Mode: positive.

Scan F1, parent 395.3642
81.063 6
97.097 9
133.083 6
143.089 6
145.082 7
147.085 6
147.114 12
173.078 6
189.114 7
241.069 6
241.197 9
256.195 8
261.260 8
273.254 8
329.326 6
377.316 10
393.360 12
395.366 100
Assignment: Tentative composition C29H47+. This scan alone may not settle the call. Eluted at 9.0 min.

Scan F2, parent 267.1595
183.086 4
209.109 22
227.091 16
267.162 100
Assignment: Tentative composition C15H23O4+. This scan alone may not settle the call. Eluted at 9.1 min.

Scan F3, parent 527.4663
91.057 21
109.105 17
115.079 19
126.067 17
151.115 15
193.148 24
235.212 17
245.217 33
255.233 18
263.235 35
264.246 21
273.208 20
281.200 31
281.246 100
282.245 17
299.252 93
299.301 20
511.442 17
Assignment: Tentative composition C32H63O5+. Much of the strong signal is not assigned to this ion. Eluted at 9.1 min.

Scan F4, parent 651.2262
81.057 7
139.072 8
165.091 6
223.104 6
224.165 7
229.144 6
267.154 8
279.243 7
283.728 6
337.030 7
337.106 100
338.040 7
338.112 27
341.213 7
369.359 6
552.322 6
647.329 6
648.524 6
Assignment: Tentative composition C36H36NaO10+. This scan alone may not settle the call. Estimated probability 0.88. Eluted at 9.1 min.
Fragment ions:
139.072 = C6H12NaO2+
165.091 = C10H13O2+
229.144 = C12H21O4+

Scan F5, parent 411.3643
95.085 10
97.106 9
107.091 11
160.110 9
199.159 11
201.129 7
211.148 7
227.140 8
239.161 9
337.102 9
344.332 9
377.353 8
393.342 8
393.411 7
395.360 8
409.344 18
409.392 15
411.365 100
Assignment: Tentative composition C29H47O+. This scan alone may not settle the call. Eluted at 9.1 min.

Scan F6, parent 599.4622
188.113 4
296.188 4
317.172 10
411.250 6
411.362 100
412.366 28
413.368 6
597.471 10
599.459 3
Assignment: Ion C38H63O5+, likely [M+H]+ of C38H62O5; structure open. Estimated probability 0.70. Eluted at 9.2 min.
Candidates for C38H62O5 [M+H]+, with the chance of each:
CCC(CCC(C)C1CCC2C3C(=O)C=C4CC(OC(=O)CCCCCCCC(=O)O)CCC4(C)C3CCC12C)C(C)C (in silico) 15%
not listed 85%
Fragment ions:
317.172 = C19H25O4+
411.362 = C29H47O+

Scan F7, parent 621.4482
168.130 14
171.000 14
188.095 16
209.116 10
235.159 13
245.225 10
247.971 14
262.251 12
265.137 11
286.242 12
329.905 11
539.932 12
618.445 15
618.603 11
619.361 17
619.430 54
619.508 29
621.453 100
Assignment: Tentative composition C38H62NaO5+. This ion alone may not settle the call. Eluted at 9.2 min.

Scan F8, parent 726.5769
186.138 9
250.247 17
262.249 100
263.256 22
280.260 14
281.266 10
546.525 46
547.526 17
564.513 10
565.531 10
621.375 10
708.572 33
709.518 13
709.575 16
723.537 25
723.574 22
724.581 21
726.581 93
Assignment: Precursor loses H2O to 708.572. Eluted at 9.2 min.

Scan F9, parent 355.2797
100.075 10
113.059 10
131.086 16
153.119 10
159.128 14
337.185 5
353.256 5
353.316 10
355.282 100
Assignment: Tentative composition C21H39O4+. This scan alone may not settle the call. Eluted at 9.2 min.

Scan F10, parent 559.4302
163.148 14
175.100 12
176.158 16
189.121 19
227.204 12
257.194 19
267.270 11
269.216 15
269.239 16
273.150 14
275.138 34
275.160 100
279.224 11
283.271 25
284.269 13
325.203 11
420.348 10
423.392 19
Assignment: Tentative composition C35H59O5+. This scan alone may not settle the call. Much of the strong signal is not assigned to this ion. Eluted at 9.2 min.

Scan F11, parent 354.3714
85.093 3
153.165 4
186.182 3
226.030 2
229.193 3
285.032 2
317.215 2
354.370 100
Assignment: Tentative composition C23H48NO+. This scan alone may not settle the call. Eluted at 9.2 min.

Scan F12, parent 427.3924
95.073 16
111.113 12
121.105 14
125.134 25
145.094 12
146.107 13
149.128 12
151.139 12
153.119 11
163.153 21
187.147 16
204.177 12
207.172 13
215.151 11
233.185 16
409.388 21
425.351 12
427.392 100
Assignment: Tentative composition C30H51O+. Much of the strong signal is not assigned to this ion. Eluted at 9.2 min.

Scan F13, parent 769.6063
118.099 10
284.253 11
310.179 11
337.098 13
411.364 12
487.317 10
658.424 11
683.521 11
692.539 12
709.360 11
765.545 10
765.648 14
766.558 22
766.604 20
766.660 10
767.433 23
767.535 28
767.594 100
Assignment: Tentative composition C43H86NaO9+. This ion alone may not settle the call. Eluted at 9.3 min.

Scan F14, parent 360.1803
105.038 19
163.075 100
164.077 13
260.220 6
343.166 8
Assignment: Likely Di(propylene glycol) dibenzoate, CC(COCC(C)OC(=O)c1ccccc1)OC(=O)c1ccccc1 or a close isomer (C20H22O5, [M+NH4]+). Likely class: Benzene and substituted derivatives. This scan alone may not settle the call. Estimated probability 0.79. Eluted at 9.3 min.
Candidates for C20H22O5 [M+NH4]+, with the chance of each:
Di(propylene glycol) dibenzoate, CC(COCC(C)OC(=O)c1ccccc1)OC(=O)c1ccccc1 46%
2-(2-benzoyloxypropoxy)propyl benzoate, CC(COC(=O)c1ccccc1)OCC(C)OC(=O)c1ccccc1 19%
2-(1-benzoyloxypropan-2-yloxy)propyl benzoate, CC(COC(=O)c1ccccc1)OC(C)COC(=O)c1ccccc1 9%
3-(3-benzoyloxypropoxy)propyl benzoate, O=C(OCCCOCCCOC(=O)c1ccccc1)c1ccccc1 8%
not listed 18%
Fragment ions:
163.075 = C10H11O2+

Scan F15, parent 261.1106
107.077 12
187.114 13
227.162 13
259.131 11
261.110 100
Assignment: Tentative composition C13H18NaO4+. This ion alone may not settle the call. Eluted at 9.4 min.

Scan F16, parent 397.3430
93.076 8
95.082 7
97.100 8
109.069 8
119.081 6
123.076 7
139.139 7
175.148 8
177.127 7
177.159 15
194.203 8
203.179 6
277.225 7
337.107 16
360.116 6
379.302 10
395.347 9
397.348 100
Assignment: Tentative composition C28H45O+. This scan alone may not settle the call. Eluted at 9.4 min.

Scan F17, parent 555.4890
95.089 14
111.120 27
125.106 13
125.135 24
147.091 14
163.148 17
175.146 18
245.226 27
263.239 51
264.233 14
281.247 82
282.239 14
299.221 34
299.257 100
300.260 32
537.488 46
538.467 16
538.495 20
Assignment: Precursor loses NH3 to 538.467. Eluted at 9.4 min.

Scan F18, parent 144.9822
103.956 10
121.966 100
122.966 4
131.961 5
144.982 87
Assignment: The ion is C5H2N2NaS+. This scan alone may not settle the call. Much of the strong signal is not assigned to this ion. Eluted at 9.5 min.

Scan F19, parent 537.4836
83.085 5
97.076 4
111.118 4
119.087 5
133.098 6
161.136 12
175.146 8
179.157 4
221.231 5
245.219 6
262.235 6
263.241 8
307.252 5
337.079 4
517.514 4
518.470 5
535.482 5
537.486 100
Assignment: Small ions: 111.118 C8H15+, 83.085 C6H11+. Eluted at 9.5 min.

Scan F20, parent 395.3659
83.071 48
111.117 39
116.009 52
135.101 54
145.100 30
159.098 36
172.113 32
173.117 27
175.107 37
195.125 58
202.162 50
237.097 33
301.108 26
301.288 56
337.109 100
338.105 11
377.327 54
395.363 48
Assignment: Tentative composition C29H47+. This scan alone may not settle the call. Much of the strong signal is not assigned to this ion. Eluted at 9.5 min.

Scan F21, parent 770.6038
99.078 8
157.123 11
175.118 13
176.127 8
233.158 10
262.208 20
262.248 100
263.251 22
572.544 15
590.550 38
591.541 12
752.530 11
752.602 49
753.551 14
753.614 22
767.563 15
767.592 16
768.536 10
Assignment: Tentative composition C44H84NO9+. This scan alone may not settle the call. Eluted at 9.5 min.

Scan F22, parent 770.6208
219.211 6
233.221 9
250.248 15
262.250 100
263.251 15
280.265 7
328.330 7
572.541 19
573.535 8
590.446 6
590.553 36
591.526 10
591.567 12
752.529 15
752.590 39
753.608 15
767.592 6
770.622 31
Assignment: The ion is C44H84NO9+. This scan alone may not settle the call. Eluted at 9.5 min.

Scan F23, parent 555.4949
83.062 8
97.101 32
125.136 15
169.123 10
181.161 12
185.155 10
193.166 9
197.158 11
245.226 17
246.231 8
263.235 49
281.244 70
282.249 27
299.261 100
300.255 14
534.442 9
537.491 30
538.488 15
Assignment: Tentative composition C34H67O5+. Estimated probability 0.78. Eluted at 9.5 min.
Fragment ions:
97.101 = C7H13+
169.123 = C10H17O2+
185.155 = C11H21O2+
245.226 = C18H29+
263.235 = C18H31O+
299.261 = C18H35O3+
537.491 = C34H65O4+ (loss of H2O)

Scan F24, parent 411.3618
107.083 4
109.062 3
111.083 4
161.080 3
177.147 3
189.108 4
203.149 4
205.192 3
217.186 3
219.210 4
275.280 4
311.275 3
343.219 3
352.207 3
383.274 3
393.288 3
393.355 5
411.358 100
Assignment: Tentative composition C29H47O+. Eluted at 9.7 min.

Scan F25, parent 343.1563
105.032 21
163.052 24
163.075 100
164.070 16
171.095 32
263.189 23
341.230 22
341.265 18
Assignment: The ion is C20H23O5+. This scan alone may not settle the call. Eluted at 9.8 min.

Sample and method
Organism or sample type: Homo sapiens
Mass spectrometer: maXis
Study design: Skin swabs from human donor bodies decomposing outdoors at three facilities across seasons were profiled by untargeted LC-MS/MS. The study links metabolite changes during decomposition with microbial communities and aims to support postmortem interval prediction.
Sample: treatment: decomposition of donor body outdoors; material: skin swab; extract: 80% methanol; clinical group: deceased; method: reverse phase C18, positive ESI, maXis II
Dataset: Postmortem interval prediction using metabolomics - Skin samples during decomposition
